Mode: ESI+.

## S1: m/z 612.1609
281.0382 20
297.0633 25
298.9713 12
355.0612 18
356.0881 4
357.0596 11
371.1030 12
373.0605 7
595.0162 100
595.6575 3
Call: Likely siloxane background ion. A better scan would help confirm this. (p = 0.93). It comes off at 2537 s.

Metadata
Organism or sample type: Mus musculus
MS platform: LTQ Orbitrap Velos
Sample: material: lung; method: lipidomics LC-MS/MS positive mode, LTQ Orbitrap Velos; time: 2 days
Study: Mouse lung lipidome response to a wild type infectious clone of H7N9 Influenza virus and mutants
